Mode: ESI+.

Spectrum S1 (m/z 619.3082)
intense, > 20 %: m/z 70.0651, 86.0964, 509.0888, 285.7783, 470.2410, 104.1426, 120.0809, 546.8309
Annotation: Best ion formula, uncertain: C29H43N6O9+. This spectrum alone may not be enough to confirm it. Retention time: 170 s. Collision energy 50.
Assigned peaks: 70.0651 C4H8N+; 86.0964 C5H12N+; 120.0809 C8H10N+

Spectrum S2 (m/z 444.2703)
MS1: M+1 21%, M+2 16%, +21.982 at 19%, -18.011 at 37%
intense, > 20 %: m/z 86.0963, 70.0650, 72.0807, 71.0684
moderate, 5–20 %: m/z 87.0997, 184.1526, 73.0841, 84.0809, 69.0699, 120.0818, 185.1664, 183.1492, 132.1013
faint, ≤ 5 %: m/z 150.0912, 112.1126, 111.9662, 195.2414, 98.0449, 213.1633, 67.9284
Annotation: By mass alone: 86.0963 C5H12N+, 84.0809 C5H10N+, 72.0807 C4H10N+, 70.0650 C4H8N+, 69.0699 C5H9+. Possible markers: 86.0963 (leucine or isoleucine immonium), 70.0650 (proline immonium). Tentative formulas, best first: C21H38N3O7+ 0.48. Retention time: 50 s. Collision energy 50.

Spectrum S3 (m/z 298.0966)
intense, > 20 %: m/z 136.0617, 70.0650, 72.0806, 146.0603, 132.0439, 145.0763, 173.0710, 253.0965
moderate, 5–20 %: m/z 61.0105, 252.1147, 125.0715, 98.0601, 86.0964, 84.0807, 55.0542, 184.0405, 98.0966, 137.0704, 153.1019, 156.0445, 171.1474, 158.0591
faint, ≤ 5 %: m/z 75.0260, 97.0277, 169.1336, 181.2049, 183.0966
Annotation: Tentatively 5'-methylthioadenosine, CSCC1OC(n2cnc3c(N)ncnc32)C(O)C1O or a related isomer (C11H15N5O3S, [M+H]+). The spectrum may be mixed. Retention time: 103 s. Collision energy 50.
Structure candidates for C11H15N5O3S [M+H]+, most likely first: 5'-methylthioadenosine, CSCC1OC(n2cnc3c(N)ncnc32)C(O)C1O (0.34); CSC1C(O)C(CO)OC1n1cnc2c(N)ncnc21 (0.04); other (0.62)
Assigned peaks: 55.0542 C4H7+; 61.0105 C2H5S+; 70.0650 C4H8N+; 72.0806 C4H10N+; 75.0260 C3H7S+; 84.0807 C5H10N+; 86.0964 C5H12N+; 97.0277 C5H5O2+; 98.0601 C5H8NO+; 98.0966 C6H12N+; 125.0715 C6H9N2O+; 132.0439 C8H6NO+; 136.0617 C5H6N5+; 137.0704 C7H9N2O+; 145.0763 C9H9N2+; 146.0603 C9H8NO+; 153.1019 C8H13N2O+; 173.0710 C10H9N2O+

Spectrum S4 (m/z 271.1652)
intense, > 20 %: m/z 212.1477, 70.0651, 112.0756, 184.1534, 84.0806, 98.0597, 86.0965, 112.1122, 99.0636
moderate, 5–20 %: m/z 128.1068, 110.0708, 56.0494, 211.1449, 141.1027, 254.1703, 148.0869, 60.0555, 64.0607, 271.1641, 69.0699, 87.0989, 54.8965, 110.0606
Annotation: Ion C13H23N2O4+, likely [M+H]+ of C13H22N2O4; structure open. Class: Carboxylic acids and derivatives. The spectrum may be mixed. Retention time: 140 s. Collision energy 50.
Assigned peaks: 56.0494 C3H6N+; 69.0699 C5H9+; 70.0651 C4H8N+; 84.0806 C5H10N+; 86.0965 C5H12N+; 98.0597 C5H8NO+; 110.0606 C6H8NO+; 112.0756 C6H10NO+; 112.1122 C7H14N+; 128.1068 C7H14NO+; 141.1027 C7H13N2O+; 211.1449 C11H19N2O2+ loss of C2H4O2; 271.1641 C13H23N2O4+ (precursor)

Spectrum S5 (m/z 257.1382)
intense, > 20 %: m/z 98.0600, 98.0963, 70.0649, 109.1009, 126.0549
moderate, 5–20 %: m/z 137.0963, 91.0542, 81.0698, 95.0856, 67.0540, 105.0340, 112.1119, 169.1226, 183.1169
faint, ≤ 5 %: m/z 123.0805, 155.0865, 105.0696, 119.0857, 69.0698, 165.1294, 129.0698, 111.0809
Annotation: By mass alone: 169.1226 C10H17O2+, 137.0963 C9H13O+, 112.1119 C7H14N+, 109.1009 C8H13+, 98.0963 C6H12N+, 98.0600 C5H8NO+, 95.0856 C7H11+, 91.0542 C7H7+, 81.0698 C6H9+, 70.0649 C4H8N+, 67.0540 C5H7+. Possible markers: 70.0649 (proline immonium). The spectrum may be mixed. Retention time: 46 s. Collision energy 50.

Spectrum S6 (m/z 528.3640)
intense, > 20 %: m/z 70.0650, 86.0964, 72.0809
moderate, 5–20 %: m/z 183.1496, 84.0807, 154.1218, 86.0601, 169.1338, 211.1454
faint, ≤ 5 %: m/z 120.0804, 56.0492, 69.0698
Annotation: By mass alone: 169.1338 C9H17N2O+, 86.0964 C5H12N+, 86.0601 C4H8NO+, 84.0807 C5H10N+, 72.0809 C4H10N+, 70.0650 C4H8N+. Possible markers: 86.0964 (leucine or isoleucine immonium), 70.0650 (proline immonium). Tentative formulas, best first: C27H50N3O7+ 0.35. The spectrum may be mixed. Retention time: 51 s. Collision energy 50.

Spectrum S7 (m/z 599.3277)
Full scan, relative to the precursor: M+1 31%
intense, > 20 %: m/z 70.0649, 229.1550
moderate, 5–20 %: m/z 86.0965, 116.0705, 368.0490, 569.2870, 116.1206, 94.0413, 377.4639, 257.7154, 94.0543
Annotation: By mass alone: 116.0705 C5H10NO2+, 86.0965 C5H12N+, 70.0649 C4H8N+. Possible markers: 86.0965 (leucine or isoleucine immonium), 70.0649 (proline immonium). Retention time: 142 s. Collision energy 50.

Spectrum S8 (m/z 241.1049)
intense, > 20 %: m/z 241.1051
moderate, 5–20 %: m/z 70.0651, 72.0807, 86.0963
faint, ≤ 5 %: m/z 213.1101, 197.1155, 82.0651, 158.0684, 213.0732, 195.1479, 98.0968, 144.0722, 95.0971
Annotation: The ion is C15H14NO2+. What was isolated is the M+1 isotope of that ion. The spectrum may be mixed. Retention time: 181 s. Collision energy 50.

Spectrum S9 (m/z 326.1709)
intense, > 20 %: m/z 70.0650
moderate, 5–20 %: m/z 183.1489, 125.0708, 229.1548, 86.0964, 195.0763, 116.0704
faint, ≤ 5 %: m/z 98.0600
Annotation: Ion C15H24N3O5+, likely [M+H]+ of C15H23N3O5; structure open. The spectrum may be mixed. Retention time: 112 s. Collision energy 50.
Structure candidates for C15H23N3O5 [M+H]+, most likely first: CC(C)C(NC(=O)C1CCCN1C(=O)C1CCC(=O)N1)C(=O)O (in silico) (0.10); other (0.90)
Assigned peaks: 70.0650 C4H8N+; 86.0964 C5H12N+; 116.0704 C5H10NO2+; 125.0708 C6H9N2O+; 183.1489 C10H19N2O+; 195.0763 C9H11N2O3+; 229.1548 C11H21N2O3+ loss of C4H3NO2

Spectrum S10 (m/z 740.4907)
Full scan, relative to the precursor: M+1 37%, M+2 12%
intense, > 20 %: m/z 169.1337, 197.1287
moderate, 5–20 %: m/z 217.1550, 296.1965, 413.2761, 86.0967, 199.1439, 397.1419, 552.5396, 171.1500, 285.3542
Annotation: By mass alone: 169.1337 C9H17N2O+, 86.0967 C5H12N+. Retention time: 153 s. Collision energy 50.

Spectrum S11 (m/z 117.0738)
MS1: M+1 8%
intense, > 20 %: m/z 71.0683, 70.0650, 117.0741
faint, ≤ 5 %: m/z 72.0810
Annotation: The ion is C5H10NO2+. What was isolated is the M+1 isotope of that ion. Retention time: 67 s. Collision energy 50.

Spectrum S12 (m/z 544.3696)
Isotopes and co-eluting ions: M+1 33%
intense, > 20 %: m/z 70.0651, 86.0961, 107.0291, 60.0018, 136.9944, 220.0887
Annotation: By mass alone: 86.0961 C5H12N+, 70.0651 C4H8N+. Possible markers: 86.0961 (leucine or isoleucine immonium), 70.0651 (proline immonium). Retention time: 72 s. Collision energy 50.

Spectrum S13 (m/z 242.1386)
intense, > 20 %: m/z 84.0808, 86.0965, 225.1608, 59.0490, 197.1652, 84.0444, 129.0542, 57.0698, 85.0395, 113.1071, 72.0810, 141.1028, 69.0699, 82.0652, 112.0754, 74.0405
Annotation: Best ion formula, uncertain: C12H20NO4+. Another ion of the same compound would help confirm this. The spectrum may be mixed. Retention time: 51 s. Collision energy 50.
Assigned peaks: 57.0698 C4H9+; 59.0490 C3H7O+; 69.0699 C5H9+; 72.0810 C4H10N+; 82.0652 C5H8N+; 84.0444 C4H6NO+; 84.0808 C5H10N+; 86.0965 C5H12N+; 112.0754 C6H10NO+; 129.0542 C6H9O3+

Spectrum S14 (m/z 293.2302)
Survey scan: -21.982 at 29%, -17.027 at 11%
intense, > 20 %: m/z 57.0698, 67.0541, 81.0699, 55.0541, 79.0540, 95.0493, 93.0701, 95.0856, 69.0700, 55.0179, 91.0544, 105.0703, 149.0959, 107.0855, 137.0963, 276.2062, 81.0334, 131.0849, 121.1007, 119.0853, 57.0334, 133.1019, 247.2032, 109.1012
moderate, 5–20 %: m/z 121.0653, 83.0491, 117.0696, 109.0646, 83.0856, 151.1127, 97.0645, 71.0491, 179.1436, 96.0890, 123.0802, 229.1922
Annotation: Best ion formula, uncertain: C18H30NO2+. What was isolated is the M+1 isotope of that ion. Retention time: 48 s. Collision energy 50.

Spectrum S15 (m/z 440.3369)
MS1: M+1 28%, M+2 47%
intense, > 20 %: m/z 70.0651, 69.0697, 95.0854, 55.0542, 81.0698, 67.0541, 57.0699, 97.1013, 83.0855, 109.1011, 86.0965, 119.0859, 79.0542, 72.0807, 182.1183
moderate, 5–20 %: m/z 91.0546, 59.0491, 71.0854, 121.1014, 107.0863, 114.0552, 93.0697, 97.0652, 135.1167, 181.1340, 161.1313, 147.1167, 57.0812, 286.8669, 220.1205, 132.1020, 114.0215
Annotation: Ion C25H46NO5+, likely [M+H]+ of C25H45NO5; structure open. Retention time: 47 s. Collision energy 50.
Structure candidates for C25H45NO5 [M+H]+, most likely first: CCCCCCCCCCCC(CC1OC(=O)C1CCCCCC)OC(=O)CNC=O (0.18); Panclicin C, CCCCCCCC(CC1OC(=O)C1CCCCCCCC(C)C)OC(=O)CNC=O (0.07); Panclicin D, CCCCCCCCCCC1C(=O)OC1CC(CCCCCCC)OC(=O)CNC=O (0.03); other (0.72)
Assigned peaks: 55.0542 C4H7+; 57.0699 C4H9+; 59.0491 C3H7O+; 67.0541 C5H7+; 69.0697 C5H9+; 70.0651 C4H8N+; 71.0854 C5H11+; 72.0807 C4H10N+; 79.0542 C6H7+; 81.0698 C6H9+; 83.0855 C6H11+; 86.0965 C5H12N+; 91.0546 C7H7+; 93.0697 C7H9+; 95.0854 C7H11+; 97.0652 C6H9O+; 97.1013 C7H13+; 107.0863 C8H11+; 109.1011 C8H13+; 114.0552 C5H8NO2+; 119.0859 C9H11+; 121.1014 C9H13+; 132.1020 C6H14NO2+; 135.1167 C10H15+; 147.1167 C11H15+; 161.1313 C12H17+; 182.1183 C10H16NO2+

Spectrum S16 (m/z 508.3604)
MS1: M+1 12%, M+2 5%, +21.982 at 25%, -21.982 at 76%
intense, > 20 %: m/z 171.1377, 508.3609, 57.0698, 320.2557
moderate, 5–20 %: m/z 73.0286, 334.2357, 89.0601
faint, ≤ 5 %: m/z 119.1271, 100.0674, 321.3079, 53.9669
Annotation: By mass alone: 171.1377 C10H19O2+, 89.0601 C4H9O2+, 73.0286 C3H5O2+, 57.0698 C4H9+. Retention time: 46 s. Collision energy 50.

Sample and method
Species: Escherichia coli
Instrument: Thermo Orbitrap Exploris 240
Sample metadata: strain: clinical isolate; time: 0 h; material: culture supernatant; treatment: untreated growth control
Study: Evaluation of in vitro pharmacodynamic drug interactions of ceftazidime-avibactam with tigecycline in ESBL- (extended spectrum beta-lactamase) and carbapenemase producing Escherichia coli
